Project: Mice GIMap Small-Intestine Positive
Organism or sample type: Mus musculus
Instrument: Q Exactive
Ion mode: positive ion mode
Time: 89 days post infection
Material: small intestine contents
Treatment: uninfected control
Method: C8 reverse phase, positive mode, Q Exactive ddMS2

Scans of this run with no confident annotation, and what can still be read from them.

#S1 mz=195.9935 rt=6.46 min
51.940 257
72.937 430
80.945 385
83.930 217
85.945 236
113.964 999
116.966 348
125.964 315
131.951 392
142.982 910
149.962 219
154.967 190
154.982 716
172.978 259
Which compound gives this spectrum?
Reads as inorganic or metal-containing ion.

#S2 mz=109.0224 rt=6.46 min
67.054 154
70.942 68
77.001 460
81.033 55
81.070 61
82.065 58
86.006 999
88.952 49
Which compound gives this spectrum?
Not annotated.

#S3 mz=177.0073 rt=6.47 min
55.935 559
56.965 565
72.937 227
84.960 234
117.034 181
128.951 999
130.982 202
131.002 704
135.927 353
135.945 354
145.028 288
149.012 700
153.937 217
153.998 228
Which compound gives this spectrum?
Reads as inorganic or metal-containing ion.

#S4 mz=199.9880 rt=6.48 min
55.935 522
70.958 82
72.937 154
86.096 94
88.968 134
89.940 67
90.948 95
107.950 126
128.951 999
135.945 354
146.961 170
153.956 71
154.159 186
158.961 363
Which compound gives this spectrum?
Reads as inorganic or metal-containing ion.

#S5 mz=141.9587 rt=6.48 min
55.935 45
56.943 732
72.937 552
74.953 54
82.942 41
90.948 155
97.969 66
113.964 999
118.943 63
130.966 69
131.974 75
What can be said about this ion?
Reads as inorganic or metal-containing ion.

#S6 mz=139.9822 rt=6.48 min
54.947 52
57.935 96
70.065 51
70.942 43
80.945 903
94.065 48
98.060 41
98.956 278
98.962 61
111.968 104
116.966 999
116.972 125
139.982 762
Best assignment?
Reads as inorganic or metal-containing ion.

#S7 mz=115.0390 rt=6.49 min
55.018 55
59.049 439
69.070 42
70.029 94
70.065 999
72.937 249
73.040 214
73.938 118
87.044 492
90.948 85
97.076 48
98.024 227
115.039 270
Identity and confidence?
Mass differences fit CO to 87.044. Low-mass fragments fit 87.044 C4H7O2+, 73.040 C2H5N2O+, 70.029 C3H4NO+, 59.049 C3H7O+, 55.018 C3H3O+.

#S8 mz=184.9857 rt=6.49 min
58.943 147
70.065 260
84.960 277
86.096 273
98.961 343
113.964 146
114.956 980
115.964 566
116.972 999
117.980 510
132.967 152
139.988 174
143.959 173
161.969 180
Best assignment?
Reads as inorganic or metal-containing ion.

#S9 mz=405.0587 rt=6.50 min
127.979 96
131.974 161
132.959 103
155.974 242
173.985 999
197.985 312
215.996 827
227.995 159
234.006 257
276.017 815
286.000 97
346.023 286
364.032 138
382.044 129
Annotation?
Mass differences fit C5H7NO3 to 276.017.

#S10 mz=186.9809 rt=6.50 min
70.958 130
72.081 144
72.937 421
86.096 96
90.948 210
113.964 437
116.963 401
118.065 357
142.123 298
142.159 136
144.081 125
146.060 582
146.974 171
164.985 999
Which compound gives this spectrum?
Reads as inorganic or metal-containing ion. A better scan would help confirm this.

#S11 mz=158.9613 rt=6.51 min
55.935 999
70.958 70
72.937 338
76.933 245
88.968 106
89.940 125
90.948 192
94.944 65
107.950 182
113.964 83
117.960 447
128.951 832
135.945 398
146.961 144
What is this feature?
Reads as inorganic or metal-containing ion.

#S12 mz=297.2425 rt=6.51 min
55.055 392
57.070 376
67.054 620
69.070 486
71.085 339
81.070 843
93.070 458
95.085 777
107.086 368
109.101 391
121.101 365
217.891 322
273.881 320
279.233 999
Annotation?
A weak lead: FA 18:1;O2, C18H34O4, [M+H-H2O]+.
Annotated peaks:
- 55.055 C4H7+
- 57.070 C4H9+
- 67.054 C5H7+
- 69.070 C5H9+
- 71.085 C5H11+
- 81.070 C6H9+
- 93.070 C7H9+
- 95.085 C7H11+
- 107.086 C8H11+
- 109.101 C8H13+
- 121.101 C9H13+
- 279.233 C18H31O2+ (loss of H2O)

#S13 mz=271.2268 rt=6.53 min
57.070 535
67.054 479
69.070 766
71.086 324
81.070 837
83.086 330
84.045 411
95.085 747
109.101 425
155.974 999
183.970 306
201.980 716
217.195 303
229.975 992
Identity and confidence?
Mass differences fit 3 H2O to 217.195. Low-mass fragments fit 109.101 C8H13+, 95.085 C7H11+, 83.086 C6H11+, 81.070 C6H9+, 71.086 C5H11+, 69.070 C5H9+, 67.054 C5H7+, 57.070 C4H9+.

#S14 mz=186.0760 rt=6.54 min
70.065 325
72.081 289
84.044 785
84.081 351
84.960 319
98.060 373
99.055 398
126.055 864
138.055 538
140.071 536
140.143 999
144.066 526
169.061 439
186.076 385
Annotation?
The ion is C8H12NO4+.
Chance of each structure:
- CC(=O)NC1C2OCC(O2)C(O)C1O as [M+H-H2O]+ (0.08)
- N-Acetyl-D-Mannosamine, CC(=O)NC(C=O)C(O)C(O)C(O)CO as [M+H-2H2O]+ (0.03)
- other (0.89)
Annotated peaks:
- 70.065 C4H8N+
- 72.081 C4H10N+
- 84.044 C4H6NO+
- 84.081 C5H10N+
- 98.060 C5H8NO+ (loss of C3H4O3)
- 126.055 C6H8NO2+ (loss of C2H4O2)
- 138.055 C7H8NO2+ (loss of CH4O2)
- 140.071 C7H10NO2+ (loss of CH2O2)
- 144.066 C6H10NO3+ (loss of C2H2O)
- 186.076 precursor

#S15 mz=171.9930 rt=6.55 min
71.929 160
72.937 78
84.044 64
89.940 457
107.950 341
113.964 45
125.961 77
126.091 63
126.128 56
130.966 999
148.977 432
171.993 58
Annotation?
Reads as inorganic or metal-containing ion.

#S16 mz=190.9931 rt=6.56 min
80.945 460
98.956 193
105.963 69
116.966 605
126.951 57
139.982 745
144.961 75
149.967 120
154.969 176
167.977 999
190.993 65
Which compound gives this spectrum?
Reads as inorganic or metal-containing ion.

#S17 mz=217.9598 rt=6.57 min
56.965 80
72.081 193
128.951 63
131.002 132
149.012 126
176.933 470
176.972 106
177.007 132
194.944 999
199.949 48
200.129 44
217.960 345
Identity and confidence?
Reads as salt cluster ion (C4H7NO3NaK2+).

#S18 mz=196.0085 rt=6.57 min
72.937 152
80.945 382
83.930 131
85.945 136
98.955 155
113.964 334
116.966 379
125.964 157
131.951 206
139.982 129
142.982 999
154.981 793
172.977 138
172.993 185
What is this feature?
Reads as inorganic or metal-containing ion.

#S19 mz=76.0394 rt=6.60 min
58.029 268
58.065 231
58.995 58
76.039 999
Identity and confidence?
Ion C2H6NO2+, likely [M+H]+ of C2H5NO2; structure open.

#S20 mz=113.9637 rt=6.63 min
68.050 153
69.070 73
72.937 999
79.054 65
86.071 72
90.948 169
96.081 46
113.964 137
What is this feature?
Reads as iron adduct ion (FeC2H4NO+).

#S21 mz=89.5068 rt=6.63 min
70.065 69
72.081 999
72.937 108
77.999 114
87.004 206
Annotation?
No confident match or formula.

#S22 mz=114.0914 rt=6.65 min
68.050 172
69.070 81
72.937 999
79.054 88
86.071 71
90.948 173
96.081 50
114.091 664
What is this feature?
Ion C6H12NO+, likely [M+H]+ of C6H11NO; structure open.

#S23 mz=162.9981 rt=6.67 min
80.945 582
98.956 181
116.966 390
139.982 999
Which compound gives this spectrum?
Reads as inorganic or metal-containing ion.

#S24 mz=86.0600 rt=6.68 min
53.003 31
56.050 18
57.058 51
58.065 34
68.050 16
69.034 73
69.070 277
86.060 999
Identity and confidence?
Ion C4H8NO+, likely [M+H]+ of C4H7NO; structure open.

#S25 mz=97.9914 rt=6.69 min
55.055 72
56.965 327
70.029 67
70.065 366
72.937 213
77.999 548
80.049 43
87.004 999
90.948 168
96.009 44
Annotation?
Reads as magnesium adduct ion (MgC2H4NS+).

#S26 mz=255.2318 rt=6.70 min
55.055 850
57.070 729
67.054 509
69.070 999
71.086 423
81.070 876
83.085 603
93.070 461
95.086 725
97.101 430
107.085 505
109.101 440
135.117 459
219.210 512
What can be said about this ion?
Mass differences fit 2 H2O to 219.210. Low-mass fragments fit 109.101 C8H13+, 97.101 C7H13+, 95.086 C7H11+, 83.085 C6H11+, 81.070 C6H9+, 71.086 C5H11+, 69.070 C5H9+, 67.054 C5H7+, 57.070 C4H9+, 55.055 C4H7+.

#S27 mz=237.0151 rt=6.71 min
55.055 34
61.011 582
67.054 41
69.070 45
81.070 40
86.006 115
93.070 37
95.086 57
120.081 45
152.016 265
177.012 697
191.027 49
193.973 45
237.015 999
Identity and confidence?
[M+H]+ of C10H8N2OS2; best candidate, uncertain: 2-(4,5-dihydro-1,3-thiazol-2-yl)-1,3-benzothiazol-6-ol, Oc1ccc2nc(C3=NCCS3)sc2c1. Likely class: Benzothiazoles.
Chance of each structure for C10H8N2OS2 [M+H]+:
- 2-(4,5-dihydro-1,3-thiazol-2-yl)-1,3-benzothiazol-6-ol, Oc1ccc2nc(C3=NCCS3)sc2c1 (0.52)
- 2-(4,5-dihydro-1,3-thiazol-2-yl)-1,2-benzothiazol-3-one, O=c1c2ccccc2sn1C1=NCCS1 (0.04)
- 2-(4,5-dihydro-1,3-thiazol-2-yl)-1,3-benzothiazol-4-ol, Oc1cccc2sc(C3=NCCS3)nc12 (0.04)
- other (0.40)
Annotated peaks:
- 61.011 C2H5S+
- 86.006 C3H4NS+
- 152.016 C7H6NOS+ (loss of C3H3NS)
- 177.012 C8H5N2OS+ (loss of C2H4S)
- 191.027 C9H7N2OS+ (loss of CH2S)
- 237.015 precursor

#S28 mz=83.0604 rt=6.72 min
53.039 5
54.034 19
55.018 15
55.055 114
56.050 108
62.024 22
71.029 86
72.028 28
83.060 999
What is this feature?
Ion C4H7N2+, likely [M+H]+ of C4H6N2; structure open.

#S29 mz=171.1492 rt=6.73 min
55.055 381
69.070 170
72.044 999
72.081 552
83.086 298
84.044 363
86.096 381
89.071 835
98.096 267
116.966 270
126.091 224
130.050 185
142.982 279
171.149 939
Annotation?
Ion C9H19N2O+, likely [M+H]+ of C9H18N2O; structure open.
Chance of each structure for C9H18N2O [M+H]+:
- 3-Cyclohexyl-1,1-dimethylurea, CN(C)C(=O)NC1CCCCC1 (0.14)
- [(E)-hex-2-enyl] N,N-dimethylcarbamimidate, CCCC=CCOC(=N)N(C)C (0.04)
- other (0.82)
Annotated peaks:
- 55.055 C4H7+
- 69.070 C5H9+
- 72.044 C3H6NO+ (loss of C6H13N)
- 72.081 C4H10N+ (loss of C5H9NO)
- 83.086 C6H11+ (loss of C3H8N2O)
- 84.044 C4H6NO+ (loss of C5H13N)
- 86.096 C5H12N+ (loss of C4H7NO)
- 89.071 C3H9N2O+ (loss of C6H10)
- 98.096 C6H12N+ (loss of C3H7NO)
- 126.091 C7H12NO+ (loss of C2H7N)
- 171.149 precursor
